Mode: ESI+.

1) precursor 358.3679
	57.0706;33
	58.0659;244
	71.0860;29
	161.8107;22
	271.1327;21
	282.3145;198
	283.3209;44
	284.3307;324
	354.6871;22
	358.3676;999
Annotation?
The ion is C22H48NO2+. This ion alone may not settle the call. Eluted at 688 s.

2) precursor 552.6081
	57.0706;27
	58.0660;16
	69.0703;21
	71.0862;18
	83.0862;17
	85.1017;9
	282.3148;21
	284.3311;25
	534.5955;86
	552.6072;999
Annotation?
Likely formula C37H77NO ([M+H]+, ion C37H78NO+). Confidence 0.85. Eluted at 685 s.
Possible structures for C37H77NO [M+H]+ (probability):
  12% CCCCCCCCCCCCCCCCCCN(C)CC(O)CCCCCCCCCCCCCCCC (in silico)
  88% other
Peak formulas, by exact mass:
  552.6072: C37H78NO+ (precursor)
  284.3311: C19H42N+
  85.1017: C6H13+
  83.0862: C6H11+
  71.0862: C5H11+
  69.0703: C5H9+
  58.0660: C3H8N+
  57.0706: C4H9+

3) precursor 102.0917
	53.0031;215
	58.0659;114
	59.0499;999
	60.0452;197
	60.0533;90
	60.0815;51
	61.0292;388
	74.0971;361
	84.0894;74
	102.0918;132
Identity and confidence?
Best ion formula, uncertain: C5H12NO+. Confidence 0.90. Eluted at 686 s.
Peak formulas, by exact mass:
  102.0918: C5H12NO+ (precursor)
  74.0971: C4H12N+
  60.0815: C3H10N+
  60.0452: C2H6NO+
  59.0499: C3H7O+
  58.0659: C3H8N+

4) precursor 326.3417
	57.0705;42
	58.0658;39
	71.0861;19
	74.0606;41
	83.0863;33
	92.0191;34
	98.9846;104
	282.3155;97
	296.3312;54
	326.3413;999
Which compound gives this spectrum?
Likely formula C21H43NO ([M+H]+, ion C21H44NO+). Confidence 0.75. Eluted at 690 s.
Peak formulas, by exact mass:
  326.3413: C21H44NO+ (precursor)
  296.3312: C20H42N+
  282.3155: C19H40N+
  83.0863: C6H11+
  74.0606: C3H8NO+
  71.0861: C5H11+
  58.0658: C3H8N+
  57.0705: C4H9+

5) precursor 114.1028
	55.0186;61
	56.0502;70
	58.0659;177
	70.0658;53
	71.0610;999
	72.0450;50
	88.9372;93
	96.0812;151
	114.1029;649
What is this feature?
Likely formula C5H11N3 ([M+H]+, ion C5H12N3+). Confidence 0.73. Eluted at 693 s.
Peak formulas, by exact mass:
  114.1029: C5H12N3+ (precursor)
  71.0610: C3H7N2+
  70.0658: C4H8N+
  58.0659: C3H8N+
  56.0502: C3H6N+

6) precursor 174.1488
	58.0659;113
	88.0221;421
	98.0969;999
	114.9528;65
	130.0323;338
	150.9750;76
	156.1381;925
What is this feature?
The ion is C9H20NO2+. Confidence 1.00. Eluted at 688 s.
Possible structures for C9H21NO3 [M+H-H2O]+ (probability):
  30% Triisopropanolamine, CC(O)CN(CC(C)O)CC(C)O
  70% other
Peak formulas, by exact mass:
  156.1381: C9H18NO+
  98.0969: C6H12N+
  58.0659: C3H8N+

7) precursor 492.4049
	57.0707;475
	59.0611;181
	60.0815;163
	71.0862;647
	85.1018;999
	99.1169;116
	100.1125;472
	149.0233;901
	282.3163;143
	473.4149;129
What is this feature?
Best ion formula, uncertain: C30H54NO4+. Likely class: Benzene and substituted derivatives. Confidence 0.82. Eluted at 683 s.
Peak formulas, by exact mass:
  282.3163: C19H40N+
  149.0233: C8H5O3+
  99.1169: C7H15+
  85.1018: C6H13+
  71.0862: C5H11+
  57.0707: C4H9+

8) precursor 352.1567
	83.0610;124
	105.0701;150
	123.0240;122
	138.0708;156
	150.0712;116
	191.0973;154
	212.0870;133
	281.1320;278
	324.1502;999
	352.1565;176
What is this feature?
Low-mass fragments fit 105.0701 C8H9+, 83.0610 C4H7N2+. Eluted at 690 s.

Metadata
Sample origin: Homo sapiens
Mass spectrometer: Q-Exactive MS
Study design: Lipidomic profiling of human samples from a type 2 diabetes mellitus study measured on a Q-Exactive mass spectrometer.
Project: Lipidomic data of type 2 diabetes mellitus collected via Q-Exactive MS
Keywords: metabolomics
